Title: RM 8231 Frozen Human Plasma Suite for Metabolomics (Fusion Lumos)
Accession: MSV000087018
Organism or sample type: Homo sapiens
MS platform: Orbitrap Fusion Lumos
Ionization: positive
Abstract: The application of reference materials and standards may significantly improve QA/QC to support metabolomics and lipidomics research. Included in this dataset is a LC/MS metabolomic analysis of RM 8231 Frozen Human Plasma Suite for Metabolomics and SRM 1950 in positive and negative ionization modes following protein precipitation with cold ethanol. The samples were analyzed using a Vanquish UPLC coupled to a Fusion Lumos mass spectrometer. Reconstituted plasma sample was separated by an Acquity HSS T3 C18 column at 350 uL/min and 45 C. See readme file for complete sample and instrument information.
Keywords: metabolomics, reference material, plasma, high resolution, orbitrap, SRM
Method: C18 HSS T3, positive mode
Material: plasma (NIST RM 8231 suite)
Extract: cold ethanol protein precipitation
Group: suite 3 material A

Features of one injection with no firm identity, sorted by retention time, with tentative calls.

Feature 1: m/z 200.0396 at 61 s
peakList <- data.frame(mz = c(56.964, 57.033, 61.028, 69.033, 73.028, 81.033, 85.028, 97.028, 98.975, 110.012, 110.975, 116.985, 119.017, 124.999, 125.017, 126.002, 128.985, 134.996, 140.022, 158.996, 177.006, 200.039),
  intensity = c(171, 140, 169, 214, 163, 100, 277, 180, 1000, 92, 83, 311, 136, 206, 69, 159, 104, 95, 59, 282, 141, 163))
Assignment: Unassigned.

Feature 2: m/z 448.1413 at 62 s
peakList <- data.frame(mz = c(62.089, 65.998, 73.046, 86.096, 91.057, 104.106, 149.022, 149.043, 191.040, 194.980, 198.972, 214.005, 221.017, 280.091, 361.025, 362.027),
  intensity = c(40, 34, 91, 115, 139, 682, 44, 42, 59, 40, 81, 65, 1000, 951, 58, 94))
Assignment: Fragments with one fitting formula: 104.106 C5H14NO+, 86.096 C5H12N+. Possible markers: 104.106 (choline).

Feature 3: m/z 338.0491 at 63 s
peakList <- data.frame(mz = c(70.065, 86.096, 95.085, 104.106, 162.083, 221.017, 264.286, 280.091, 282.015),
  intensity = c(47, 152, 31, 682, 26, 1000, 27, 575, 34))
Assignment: Fragments with one fitting formula: 104.106 C5H14NO+, 86.096 C5H12N+. Possible markers: 104.106 (choline), 86.096 (leucine or isoleucine immonium).

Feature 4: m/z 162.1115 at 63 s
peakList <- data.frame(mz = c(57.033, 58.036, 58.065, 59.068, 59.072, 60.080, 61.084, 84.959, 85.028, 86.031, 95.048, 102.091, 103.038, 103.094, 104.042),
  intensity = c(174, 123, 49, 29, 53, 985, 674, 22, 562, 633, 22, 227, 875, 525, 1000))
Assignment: Precursor loses C3H9N to 103.038, C2H4O2 to 102.091. Composition C7H16NO3+; not identified further. Much of the strong signal is not assigned to this ion.

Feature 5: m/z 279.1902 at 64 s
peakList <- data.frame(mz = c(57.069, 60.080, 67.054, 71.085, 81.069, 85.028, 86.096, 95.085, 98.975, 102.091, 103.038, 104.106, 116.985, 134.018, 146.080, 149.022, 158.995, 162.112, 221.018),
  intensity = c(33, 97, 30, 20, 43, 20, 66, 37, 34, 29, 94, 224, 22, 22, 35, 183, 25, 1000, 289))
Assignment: Fragments with one fitting formula: 162.112 C7H16NO3+, 104.106 C5H14NO+, 103.038 C4H7O3+, 86.096 C5H12N+, 60.080 C3H10N+. Possible markers: 104.106 (choline). Formula candidates: C12H27N2O5+, score 0.36.

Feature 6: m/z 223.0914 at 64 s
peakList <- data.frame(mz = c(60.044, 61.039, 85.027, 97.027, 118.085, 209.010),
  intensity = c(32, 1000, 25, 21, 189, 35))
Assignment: Precursor loses C6H10O5 to 61.039. Tentatively NC(=O)NC1OC(CO)C(O)C(O)C1O (C7H14N2O6, [M+H]+). Class: Organooxygen compounds.
Structure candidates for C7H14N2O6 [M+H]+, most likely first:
68% NC(=O)NC1OC(CO)C(O)C(O)C1O
3% N=C(N)OC1OC(CO)C(O)C(O)C1O (in silico)
29% other

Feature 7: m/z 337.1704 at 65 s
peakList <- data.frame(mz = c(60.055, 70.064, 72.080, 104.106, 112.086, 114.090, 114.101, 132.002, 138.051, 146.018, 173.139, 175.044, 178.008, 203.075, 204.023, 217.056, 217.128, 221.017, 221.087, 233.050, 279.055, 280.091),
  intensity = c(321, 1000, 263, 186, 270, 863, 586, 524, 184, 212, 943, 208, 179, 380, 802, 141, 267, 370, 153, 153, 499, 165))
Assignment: Fragments with one fitting formula: 173.139 C7H17N4O+, 114.101 C5H12N3+, 114.090 C6H12NO+, 112.086 C5H10N3+, 70.064 C4H8N+. Possible markers: 70.064 (proline immonium). Formula candidates: C12H25N4O7+, score 0.13.

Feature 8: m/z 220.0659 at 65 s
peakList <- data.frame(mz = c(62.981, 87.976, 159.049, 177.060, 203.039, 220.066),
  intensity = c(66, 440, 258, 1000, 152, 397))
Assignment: Precursor loses NH3 to 203.039, HNCO to 177.060.

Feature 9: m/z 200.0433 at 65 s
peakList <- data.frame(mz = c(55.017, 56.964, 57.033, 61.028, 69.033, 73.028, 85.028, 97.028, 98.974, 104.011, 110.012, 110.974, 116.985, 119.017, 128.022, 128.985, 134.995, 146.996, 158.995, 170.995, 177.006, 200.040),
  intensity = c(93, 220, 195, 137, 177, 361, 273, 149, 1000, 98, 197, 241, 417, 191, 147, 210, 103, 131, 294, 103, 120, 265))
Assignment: Reads as calcium adduct ion (CaC4H13N2O3Na+).

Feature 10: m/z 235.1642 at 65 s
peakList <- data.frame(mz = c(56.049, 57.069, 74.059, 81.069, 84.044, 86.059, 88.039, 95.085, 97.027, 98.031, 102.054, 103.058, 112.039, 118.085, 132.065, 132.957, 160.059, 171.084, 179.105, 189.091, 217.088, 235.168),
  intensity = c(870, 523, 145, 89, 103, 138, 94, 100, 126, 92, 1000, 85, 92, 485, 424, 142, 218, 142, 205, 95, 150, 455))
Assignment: Ion formula probably C10H23N2O4+.

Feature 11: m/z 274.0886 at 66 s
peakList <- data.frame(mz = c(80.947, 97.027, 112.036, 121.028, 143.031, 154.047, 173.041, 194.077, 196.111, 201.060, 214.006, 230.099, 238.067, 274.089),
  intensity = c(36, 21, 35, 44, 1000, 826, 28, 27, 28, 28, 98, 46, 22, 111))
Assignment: [M+Na]+ of C9H17NO7, probably CC(NC(C=O)C(O)C(O)C(O)CO)C(=O)O.
Structure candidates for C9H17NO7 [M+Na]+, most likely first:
81% CC(NC(C=O)C(O)C(O)C(O)CO)C(=O)O
3% CC(NC1C(O)OC(CO)C(O)C1O)C(=O)O (in silico)
16% other

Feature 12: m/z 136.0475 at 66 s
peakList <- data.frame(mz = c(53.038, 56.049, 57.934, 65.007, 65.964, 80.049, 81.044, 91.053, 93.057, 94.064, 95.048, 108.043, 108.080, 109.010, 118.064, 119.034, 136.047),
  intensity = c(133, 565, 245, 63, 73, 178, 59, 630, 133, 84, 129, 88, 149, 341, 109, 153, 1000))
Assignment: Composition C4H7N3NaO+; not identified further. Another ion of the same compound would help confirm this.

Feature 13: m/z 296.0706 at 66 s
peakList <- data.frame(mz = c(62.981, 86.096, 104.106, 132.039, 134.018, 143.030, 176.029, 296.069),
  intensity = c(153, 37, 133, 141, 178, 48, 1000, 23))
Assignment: Precursor loses C6H10O5 to 134.018.

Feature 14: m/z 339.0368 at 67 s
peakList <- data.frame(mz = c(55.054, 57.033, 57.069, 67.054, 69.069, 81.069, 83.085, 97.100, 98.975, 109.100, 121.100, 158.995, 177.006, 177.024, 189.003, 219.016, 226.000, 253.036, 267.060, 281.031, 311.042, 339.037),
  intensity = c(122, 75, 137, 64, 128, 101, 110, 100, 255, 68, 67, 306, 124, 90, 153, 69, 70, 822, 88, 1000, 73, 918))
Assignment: Precursor loses C3H2O3 to 253.036. Fragments with one fitting formula: 83.085 C6H11+, 81.069 C6H9+, 69.069 C5H9+, 57.069 C4H9+, 55.054 C4H7+.

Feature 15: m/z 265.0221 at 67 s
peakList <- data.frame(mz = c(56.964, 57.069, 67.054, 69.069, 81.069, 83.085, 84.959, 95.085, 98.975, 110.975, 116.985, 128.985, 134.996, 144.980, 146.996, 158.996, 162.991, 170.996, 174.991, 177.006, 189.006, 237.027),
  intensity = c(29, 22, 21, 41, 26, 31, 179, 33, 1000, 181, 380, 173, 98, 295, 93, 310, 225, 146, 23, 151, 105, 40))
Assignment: Reads as calcium adduct ion (CaC7H13O8+).

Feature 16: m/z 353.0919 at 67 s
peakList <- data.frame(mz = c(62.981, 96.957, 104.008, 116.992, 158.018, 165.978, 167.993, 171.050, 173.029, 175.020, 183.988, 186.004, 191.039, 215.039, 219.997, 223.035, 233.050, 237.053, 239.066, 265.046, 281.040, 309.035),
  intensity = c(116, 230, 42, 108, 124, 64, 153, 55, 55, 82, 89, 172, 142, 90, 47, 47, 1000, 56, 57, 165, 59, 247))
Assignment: Reads as calcium adduct ion (CaC12H25O7S+).

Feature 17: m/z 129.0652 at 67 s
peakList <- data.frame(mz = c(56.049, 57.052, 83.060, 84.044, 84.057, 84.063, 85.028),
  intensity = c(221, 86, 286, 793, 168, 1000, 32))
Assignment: Precursor loses CH3NO to 84.044, CH2O2 to 83.060. Composition C5H9N2O2+; not identified further. Class: Carboxylic acids and derivatives.
Structure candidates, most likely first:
30% Glutamine, NC(=O)CCC(N)C(=O)O as [M+H-H2O]+
5% 2-Amino-4-cyanobutanoic acid, N#CCCC(N)C(=O)O as [M+H]+
65% other

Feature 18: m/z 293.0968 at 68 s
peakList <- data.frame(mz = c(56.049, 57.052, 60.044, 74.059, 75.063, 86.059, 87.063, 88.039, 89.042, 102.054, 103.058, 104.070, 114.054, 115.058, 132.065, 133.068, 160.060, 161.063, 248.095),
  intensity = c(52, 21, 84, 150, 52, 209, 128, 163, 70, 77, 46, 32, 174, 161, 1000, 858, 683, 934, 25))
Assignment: [M+H]+ of C10H16N2O8, probably EDTA, O=C(O)CN(CCN(CC(=O)O)CC(=O)O)CC(=O)O.
Structure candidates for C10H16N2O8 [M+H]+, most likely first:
90% EDTA, O=C(O)CN(CCN(CC(=O)O)CC(=O)O)CC(=O)O
10% other

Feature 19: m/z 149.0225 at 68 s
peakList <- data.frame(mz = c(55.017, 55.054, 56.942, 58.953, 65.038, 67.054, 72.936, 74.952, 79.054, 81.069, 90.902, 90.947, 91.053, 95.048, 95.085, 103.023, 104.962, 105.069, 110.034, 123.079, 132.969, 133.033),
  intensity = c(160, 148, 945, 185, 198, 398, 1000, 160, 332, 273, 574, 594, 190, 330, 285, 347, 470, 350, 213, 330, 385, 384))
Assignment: Ion formula probably C8H5O3+. A better scan would help confirm this. Much of the strong signal is not assigned to this ion.

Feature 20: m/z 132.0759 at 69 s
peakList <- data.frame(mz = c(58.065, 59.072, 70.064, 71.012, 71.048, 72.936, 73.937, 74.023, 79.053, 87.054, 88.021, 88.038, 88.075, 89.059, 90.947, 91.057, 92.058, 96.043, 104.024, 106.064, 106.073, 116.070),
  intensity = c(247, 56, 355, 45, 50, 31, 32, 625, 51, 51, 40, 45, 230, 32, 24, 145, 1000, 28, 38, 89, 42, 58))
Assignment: Composition C4H10N3O2+; not identified further. A better scan would help confirm this.

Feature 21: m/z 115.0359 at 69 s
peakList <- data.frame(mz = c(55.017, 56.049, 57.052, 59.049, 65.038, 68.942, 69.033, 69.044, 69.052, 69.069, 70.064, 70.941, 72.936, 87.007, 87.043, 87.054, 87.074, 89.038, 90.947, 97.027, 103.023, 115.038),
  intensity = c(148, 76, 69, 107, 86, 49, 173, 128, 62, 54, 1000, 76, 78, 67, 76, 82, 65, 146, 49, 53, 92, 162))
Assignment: Fragments with one fitting formula: 97.027 C5H5O2+, 69.044 C3H5N2+, 59.049 C3H7O+.

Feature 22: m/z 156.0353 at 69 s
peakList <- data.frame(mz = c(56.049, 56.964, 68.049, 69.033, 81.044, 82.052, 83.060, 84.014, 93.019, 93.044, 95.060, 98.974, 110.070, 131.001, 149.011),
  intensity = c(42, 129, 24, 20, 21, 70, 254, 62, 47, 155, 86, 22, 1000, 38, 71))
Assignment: Fragments with one fitting formula: 95.060 C5H7N2+, 93.044 C5H5N2+, 83.060 C4H7N2+.
